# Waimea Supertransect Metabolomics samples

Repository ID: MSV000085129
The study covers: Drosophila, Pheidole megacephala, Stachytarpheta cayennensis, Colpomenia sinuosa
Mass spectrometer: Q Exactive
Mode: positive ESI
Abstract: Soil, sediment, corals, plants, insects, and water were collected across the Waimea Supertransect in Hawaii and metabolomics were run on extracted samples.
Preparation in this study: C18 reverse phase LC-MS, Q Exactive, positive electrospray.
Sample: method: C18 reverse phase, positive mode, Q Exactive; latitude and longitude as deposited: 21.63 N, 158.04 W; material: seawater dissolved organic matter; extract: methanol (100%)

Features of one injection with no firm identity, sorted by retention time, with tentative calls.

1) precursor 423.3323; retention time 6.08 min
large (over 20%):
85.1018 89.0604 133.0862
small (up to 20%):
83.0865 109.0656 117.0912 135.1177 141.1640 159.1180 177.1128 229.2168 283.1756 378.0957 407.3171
Tentatively CCCCCCCCCCOCCOCCOCCOCCOCCOCCO or a related isomer (C22H46O7, [M+H]+). Likely class: Organooxygen compounds.
Peak formulas, by exact mass: 283.1756 C12H27O7+; 229.2168 C14H29O2+; 177.1128 C8H17O4+; 133.0862 C6H13O3+; 117.0912 C6H13O2+; 89.0604 C4H9O2+; 85.1018 C6H13+; 83.0865 C6H11+
Structure candidates for C22H46O7 [M+H]+, most likely first: CCCCCCCCCCOCCOCCOCCOCCOCCOCCO 61%; CCCCCC(CCC)COCCOCCOCCOCCOCCOCCO 5%; other 34%

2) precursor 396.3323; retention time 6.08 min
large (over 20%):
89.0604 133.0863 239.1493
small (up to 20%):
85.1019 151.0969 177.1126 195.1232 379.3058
Tentatively 2-[2-[2-[2-(2-decoxyethoxy)ethoxy]ethoxy]ethoxy]ethanol, CCCCCCCCCCOCCOCCOCCOCCOCCO or a related isomer (C20H42O6, [M+NH4]+). Likely class: Organooxygen compounds.
Peak formulas, by exact mass: 379.3058 C20H43O6+ (loss of NH3); 239.1493 C10H23O6+; 195.1232 C8H19O5+; 177.1126 C8H17O4+; 151.0969 C6H15O4+; 133.0863 C6H13O3+; 89.0604 C4H9O2+; 85.1019 C6H13+
Structure candidates for C20H42O6 [M+NH4]+, most likely first: 2-[2-[2-[2-(2-decoxyethoxy)ethoxy]ethoxy]ethoxy]ethanol, CCCCCCCCCCOCCOCCOCCOCCOCCO 50%; CCCCC(C)CCCCOCCOCCOCCOCCOCCO 6%; CCCCCCC(C)CCOCCOCCOCCOCCOCCO 5%; CC(C)CCCCCCCOCCOCCOCCOCCOCCO 4%; CCCCCC(C)CCCOCCOCCOCCOCCOCCO 4%; other 31%

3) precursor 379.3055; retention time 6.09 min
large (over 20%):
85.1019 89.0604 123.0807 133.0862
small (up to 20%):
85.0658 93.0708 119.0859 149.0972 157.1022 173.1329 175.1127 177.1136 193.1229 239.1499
Tentatively 2-[2-[2-[2-(2-decoxyethoxy)ethoxy]ethoxy]ethoxy]ethanol, CCCCCCCCCCOCCOCCOCCOCCOCCO or a related isomer (C20H42O6, [M+H]+). Likely class: Organooxygen compounds.
Peak formulas, by exact mass: 239.1499 C10H23O6+; 193.1229 C12H17O2+; 177.1136 C8H17O4+; 175.1127 C12H15O+; 173.1329 C13H17+; 157.1022 C12H13+; 149.0972 C10H13O+; 133.0862 C6H13O3+; 123.0807 C8H11O+; 119.0859 C9H11+; 93.0708 C7H9+; 89.0604 C4H9O2+; 85.1019 C6H13+; 85.0658 C5H9O+
Structure candidates for C20H42O6 [M+H]+, most likely first: 2-[2-[2-[2-(2-decoxyethoxy)ethoxy]ethoxy]ethoxy]ethanol, CCCCCCCCCCOCCOCCOCCOCCOCCO 59%; CCCCCCC(C)CCOCCOCCOCCOCCOCCO 6%; other 35%

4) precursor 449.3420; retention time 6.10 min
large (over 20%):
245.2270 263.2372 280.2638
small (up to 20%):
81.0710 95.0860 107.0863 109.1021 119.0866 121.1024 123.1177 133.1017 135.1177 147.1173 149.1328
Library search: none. Formula: undetermined. Small ions: 149.1328 C11H17+, 147.1173 C11H15+, 135.1177 C10H15+, 133.1017 C10H13+, 123.1177 C9H15+, 121.1024 C9H13+, 119.0866 C9H11+, 109.1021 C8H13+, 107.0863 C8H11+, 95.0860 C7H11+, 81.0710 C6H9+.

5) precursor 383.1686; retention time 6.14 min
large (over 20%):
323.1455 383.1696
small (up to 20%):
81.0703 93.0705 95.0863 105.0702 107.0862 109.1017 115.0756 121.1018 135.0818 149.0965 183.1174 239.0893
Best ion formula, uncertain: C17H28NaO8+. A better scan would help confirm this.
Peak formulas, by exact mass: 383.1696 precursor; 239.0893 C10H16NaO5+; 183.1174 C14H15+; 149.0965 C10H13O+; 135.0818 C9H11O+; 121.1018 C9H13+; 115.0756 C6H11O2+; 109.1017 C8H13+; 107.0862 C8H11+; 105.0702 C8H9+; 95.0863 C7H11+; 93.0705 C7H9+; 81.0703 C6H9+

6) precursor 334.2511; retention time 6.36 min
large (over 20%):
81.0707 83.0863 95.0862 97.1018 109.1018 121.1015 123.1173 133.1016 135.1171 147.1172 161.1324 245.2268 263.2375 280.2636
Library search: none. Formula: undetermined. Small ions: 147.1172 C11H15+, 135.1171 C10H15+, 133.1016 C10H13+, 123.1173 C9H15+, 121.1015 C9H13+, 109.1018 C8H13+, 97.1018 C7H13+, 95.0862 C7H11+, 83.0863 C6H11+, 81.0707 C6H9+.

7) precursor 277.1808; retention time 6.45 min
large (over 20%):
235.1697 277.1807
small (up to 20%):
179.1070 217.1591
Ion C17H25O3+, likely [M+H]+ of C17H24O3; structure open.
Peak formulas, by exact mass: 277.1807 precursor; 235.1697 C15H23O2+ (loss of C2H2O); 179.1070 C11H15O2+ (loss of C6H10O)
Structure candidates for C17H24O3 [M+H]+, most likely first: (3,6-ditert-butyl-2-formylphenyl) acetate, CC(=O)Oc1c(C(C)(C)C)ccc(C(C)(C)C)c1C=O 9%; (2,6-ditert-butyl-4-formylphenyl) acetate, CC(=O)Oc1c(C(C)(C)C)cc(C=O)cc1C(C)(C)C 4%; CC(=O)OC=C1C=C(C(C)(C)C)C(=O)C(C(C)(C)C)=C1 3%; other 84%

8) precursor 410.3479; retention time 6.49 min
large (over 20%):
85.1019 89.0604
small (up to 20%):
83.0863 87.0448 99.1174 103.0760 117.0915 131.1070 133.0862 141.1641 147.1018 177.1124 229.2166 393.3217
Tentatively 2-[2-[2-[2-(2-undecoxyethoxy)ethoxy]ethoxy]ethoxy]ethanol, CCCCCCCCCCCOCCOCCOCCOCCOCCO or a related isomer (C21H44O6, [M+NH4]+). Likely class: Organooxygen compounds.
Peak formulas, by exact mass: 393.3217 C21H45O6+ (loss of NH3); 131.1070 C7H15O2+; 87.0448 C4H7O2+; 85.1019 C6H13+; 83.0863 C6H11+

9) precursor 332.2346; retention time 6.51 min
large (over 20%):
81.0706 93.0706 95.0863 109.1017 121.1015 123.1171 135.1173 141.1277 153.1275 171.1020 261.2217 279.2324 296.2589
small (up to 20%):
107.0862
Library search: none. Formula: undetermined. Neutral losses: HCl to 296.2589. Small ions: 135.1173 C10H15+, 123.1171 C9H15+, 121.1015 C9H13+, 109.1017 C8H13+, 107.0862 C8H11+, 95.0863 C7H11+, 93.0706 C7H9+, 81.0706 C6H9+.

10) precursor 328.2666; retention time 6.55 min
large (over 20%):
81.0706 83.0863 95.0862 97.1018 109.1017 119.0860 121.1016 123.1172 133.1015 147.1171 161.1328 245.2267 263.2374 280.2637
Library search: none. Tentative formulas, best first: C19H38NOS+ (100% of fragment height). If right, neutral C19H37NOS, [M+H]+. If C19H38NOS+: peaks explained: 280.2637 C18H34NO+, 263.2374 C18H31O+, 245.2267 C18H29+, 161.1328 C12H17+, 147.1171 C11H15+, 133.1015 C10H13+, 123.1172 C9H15+, 121.1016 C9H13+, 119.0860 C9H11+, 109.1017 C8H13+, 97.1018 C7H13+, 95.0862 C7H11+, 83.0863 C6H11+, 81.0706 C6H9+. Neutral losses: CH4S to 280.2637.

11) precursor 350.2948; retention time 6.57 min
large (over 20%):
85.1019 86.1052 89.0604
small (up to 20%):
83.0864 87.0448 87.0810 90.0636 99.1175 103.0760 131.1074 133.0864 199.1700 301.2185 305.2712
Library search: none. Formula: undetermined. Small ions: 131.1074 C7H15O2+, 103.0760 C5H11O2+, 89.0604 C4H9O2+, 87.0810 C5H11O+, 87.0448 C4H7O2+, 85.1019 C6H13+, 83.0864 C6H11+. Commonly read as 89.0604 (polyethylene glycol unit), though other structures fit.

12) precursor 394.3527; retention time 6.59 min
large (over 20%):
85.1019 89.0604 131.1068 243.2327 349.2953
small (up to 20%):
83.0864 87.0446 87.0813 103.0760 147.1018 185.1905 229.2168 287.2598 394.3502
Ion C21H48NO5+, likely [M+NH4]+ of C21H44O5; structure open. Likely class: Organooxygen compounds.
Peak formulas, by exact mass: 394.3502 precursor; 349.2953 C19H41O5+ (loss of C2H7N); 185.1905 C12H25O+; 147.1018 C7H15O3+; 131.1068 C7H15O2+; 103.0760 C5H11O2+; 87.0813 C5H11O+; 87.0446 C4H7O2+; 85.1019 C6H13+; 83.0864 C6H11+

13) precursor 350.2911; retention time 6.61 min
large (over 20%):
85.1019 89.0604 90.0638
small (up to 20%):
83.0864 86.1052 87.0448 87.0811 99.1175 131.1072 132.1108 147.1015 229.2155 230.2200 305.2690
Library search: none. Tentative formulas, best first: C18H40NO5+ (66% of fragment height). Small ions: 131.1072 C7H15O2+, 89.0604 C4H9O2+, 87.0448 C4H7O2+, 85.1019 C6H13+, 83.0864 C6H11+. Commonly read as 89.0604 (polyethylene glycol unit), though other structures fit.

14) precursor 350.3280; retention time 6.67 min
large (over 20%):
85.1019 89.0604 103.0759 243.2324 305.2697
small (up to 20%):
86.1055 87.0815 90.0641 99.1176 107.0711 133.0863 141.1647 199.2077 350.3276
Best ion formula, uncertain: C19H44NO4+.
Peak formulas, by exact mass: 350.3276 precursor; 305.2697 C17H37O4+ (loss of C2H7N); 141.1647 C10H21+; 103.0759 C5H11O2+; 99.1176 C7H15+; 87.0815 C5H11O+; 85.1019 C6H13+
Structure candidates for C19H40O4 [M+NH4]+, most likely first: 1-[2-[2-(2-propan-2-yloxyethoxy)ethoxy]ethoxy]decane, CCCCCCCCCCOCCOCCOCCOC(C)C 14%; CCCCCCCCCCOCCOCCOCCOCCC (in silico) 5%; other 81%

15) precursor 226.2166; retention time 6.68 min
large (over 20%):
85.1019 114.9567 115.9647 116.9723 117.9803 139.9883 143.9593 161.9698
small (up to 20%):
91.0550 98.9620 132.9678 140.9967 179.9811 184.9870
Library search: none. Formula: undetermined. Small ions: 85.1019 C6H13+.

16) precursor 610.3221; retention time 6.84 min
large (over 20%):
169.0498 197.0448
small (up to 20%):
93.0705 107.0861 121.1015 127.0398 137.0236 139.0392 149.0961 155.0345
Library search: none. Tentative formulas, best first: C31H48NO11+ (90% of fragment height). If C31H48NO11+: fragment formulas: 197.0448 C9H9O5+, 169.0498 C8H9O4+, 139.0392 C7H7O3+, 137.0236 C7H5O3+, 121.1015 C9H13+, 93.0705 C7H9+.

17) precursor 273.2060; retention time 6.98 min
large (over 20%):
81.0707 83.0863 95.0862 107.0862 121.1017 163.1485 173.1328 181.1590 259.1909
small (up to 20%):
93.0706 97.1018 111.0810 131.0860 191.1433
Ion C15H29O4+, likely [M+H]+ of C15H28O4; structure open. Likely class: Fatty Acyls.
Peak formulas, by exact mass: 259.1909 C14H27O4+ (loss of CH2); 191.1433 C13H19O+ (loss of C2H10O3); 181.1590 C12H21O+ (loss of C3H8O3); 173.1328 C13H17+; 163.1485 C12H19+; 131.0860 C10H11+; 121.1017 C9H13+; 111.0810 C7H11O+; 107.0862 C8H11+; 97.1018 C7H13+; 95.0862 C7H11+; 93.0706 C7H9+; 83.0863 C6H11+; 81.0707 C6H9+
Structure candidates for C15H28O4 [M+H]+, most likely first: Dimethyl brassylate, COC(=O)CCCCCCCCCCCC(=O)OC 15%; other 85%

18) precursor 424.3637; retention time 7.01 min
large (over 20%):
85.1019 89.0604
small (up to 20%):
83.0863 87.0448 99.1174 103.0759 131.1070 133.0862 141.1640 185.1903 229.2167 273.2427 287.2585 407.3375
[M+NH4]+ of C22H46O6; probably Laureth-5, CCCCCCCCCCCCOCCOCCOCCOCCOCCO or a near isomer. Likely class: Organooxygen compounds.
Peak formulas, by exact mass: 407.3375 C22H47O6+ (loss of NH3); 229.2167 C14H29O2+; 185.1903 C12H25O+; 141.1640 C10H21+; 131.1070 C7H15O2+; 103.0759 C5H11O2+; 99.1174 C7H15+; 87.0448 C4H7O2+; 85.1019 C6H13+; 83.0863 C6H11+

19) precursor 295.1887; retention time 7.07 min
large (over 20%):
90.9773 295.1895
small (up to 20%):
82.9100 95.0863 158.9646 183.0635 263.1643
Composition C15H28NaO4+; not identified further. Another ion of the same compound would help confirm this.

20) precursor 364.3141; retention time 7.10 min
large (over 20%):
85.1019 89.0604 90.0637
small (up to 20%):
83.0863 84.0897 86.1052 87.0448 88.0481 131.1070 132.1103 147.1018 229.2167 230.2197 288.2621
Ion C20H43O5+, likely [M+H]+ of C20H42O5; structure open. What was isolated is the M+1 isotope of that ion.

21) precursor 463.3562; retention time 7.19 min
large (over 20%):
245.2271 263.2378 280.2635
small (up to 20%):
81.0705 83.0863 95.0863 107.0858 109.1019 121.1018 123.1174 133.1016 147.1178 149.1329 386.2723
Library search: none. Formula: undetermined. Small ions: 149.1329 C11H17+, 147.1178 C11H15+, 133.1016 C10H13+, 123.1174 C9H15+, 121.1018 C9H13+, 109.1019 C8H13+, 107.0858 C8H11+, 95.0863 C7H11+, 83.0863 C6H11+, 81.0705 C6H9+.

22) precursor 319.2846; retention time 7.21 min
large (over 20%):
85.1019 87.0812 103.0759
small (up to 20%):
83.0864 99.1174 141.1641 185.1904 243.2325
Tentatively Triethylene Glycol Monododecyl Ether, CCCCCCCCCCCCOCCOCCOCCO or a related isomer (C18H38O4, [M+H]+). Likely class: Organooxygen compounds.
Peak formulas, by exact mass: 243.2325 C15H31O2+ (loss of C3H8O2); 103.0759 C5H11O2+; 99.1174 C7H15+; 87.0812 C5H11O+; 85.1019 C6H13+; 83.0864 C6H11+

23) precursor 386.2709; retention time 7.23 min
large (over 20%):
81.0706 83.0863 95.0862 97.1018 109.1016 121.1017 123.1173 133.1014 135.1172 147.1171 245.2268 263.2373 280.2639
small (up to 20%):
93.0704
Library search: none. Tentative formulas, best first: C24H36NO3+ (97% of fragment height). Small ions: 147.1171 C11H15+, 135.1172 C10H15+, 133.1014 C10H13+, 123.1173 C9H15+, 121.1017 C9H13+, 109.1016 C8H13+, 97.1018 C7H13+, 95.0862 C7H11+, 93.0704 C7H9+, 83.0863 C6H11+, 81.0706 C6H9+.

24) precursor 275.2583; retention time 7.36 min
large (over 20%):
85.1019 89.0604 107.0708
[M+H]+ of C16H34O3; probably 2-(2-dodecoxyethoxy)ethanol, CCCCCCCCCCCCOCCOCCO or a near isomer. Likely class: Organooxygen compounds.
Peak formulas, by exact mass: 107.0708 C4H11O3+; 85.1019 C6H13+
Structure candidates for C16H34O3 [M+H]+, most likely first: 2-(2-dodecoxyethoxy)ethanol, CCCCCCCCCCCCOCCOCCO 76%; other 24%

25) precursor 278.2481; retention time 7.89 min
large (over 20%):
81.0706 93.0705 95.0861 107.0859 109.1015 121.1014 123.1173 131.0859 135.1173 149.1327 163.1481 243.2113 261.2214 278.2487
Probably FA 18:3 amide, C18H31NO, as [M+H]+.
Peak formulas, by exact mass: 278.2487 precursor; 261.2214 C18H29O+ (loss of NH3); 243.2113 C18H27+ (loss of H2O + NH3); 163.1481 C12H19+; 149.1327 C11H17+; 135.1173 C10H15+; 131.0859 C10H11+; 123.1173 C9H15+; 121.1014 C9H13+; 109.1015 C8H13+; 107.0859 C8H11+; 95.0861 C7H11+; 93.0705 C7H9+; 81.0706 C6H9+

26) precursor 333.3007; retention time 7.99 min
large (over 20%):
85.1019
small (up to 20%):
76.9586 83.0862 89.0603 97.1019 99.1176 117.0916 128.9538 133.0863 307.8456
Tentatively 2-[2-(2-tridecoxyethoxy)ethoxy]ethanol, CCCCCCCCCCCCCOCCOCCOCCO or a related isomer (C19H40O4, [M+H]+). Likely class: Organooxygen compounds.
Peak formulas, by exact mass: 117.0916 C6H13O2+; 99.1176 C7H15+; 85.1019 C6H13+
Structure candidates for C19H40O4 [M+H]+, most likely first: 1-[1-(1-decoxypropan-2-yloxy)propan-2-yloxy]propan-2-ol, CCCCCCCCCCOCC(C)OCC(C)OCC(C)O 26%; 2-[2-(2-tridecoxyethoxy)ethoxy]ethanol, CCCCCCCCCCCCCOCCOCCOCCO 11%; CC(CO)OCC(C)OCC(C)OC(C)(C)C(C)CC(C)(C)C 3%; other 60%

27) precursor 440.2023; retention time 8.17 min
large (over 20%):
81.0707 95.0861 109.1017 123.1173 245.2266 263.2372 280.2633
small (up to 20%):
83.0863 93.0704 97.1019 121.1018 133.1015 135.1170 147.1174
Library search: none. Formula: undetermined. Small ions: 147.1174 C11H15+, 135.1170 C10H15+, 133.1015 C10H13+, 123.1173 C9H15+, 121.1018 C9H13+, 109.1017 C8H13+, 97.1019 C7H13+, 95.0861 C7H11+, 93.0704 C7H9+, 83.0863 C6H11+, 81.0707 C6H9+.

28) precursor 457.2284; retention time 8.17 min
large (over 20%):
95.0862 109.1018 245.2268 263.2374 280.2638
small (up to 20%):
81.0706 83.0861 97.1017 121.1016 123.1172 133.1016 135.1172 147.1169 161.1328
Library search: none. Formula: undetermined. Small ions: 161.1328 C12H17+, 147.1169 C11H15+, 135.1172 C10H15+, 133.1016 C10H13+, 123.1172 C9H15+, 121.1016 C9H13+, 109.1018 C8H13+, 97.1017 C7H13+, 95.0862 C7H11+, 83.0861 C6H11+, 81.0706 C6H9+.

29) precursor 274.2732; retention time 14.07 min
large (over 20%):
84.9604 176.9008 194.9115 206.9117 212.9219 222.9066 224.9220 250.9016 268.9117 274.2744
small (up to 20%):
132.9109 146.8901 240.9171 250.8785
Likely inorganic or metal-containing ion.
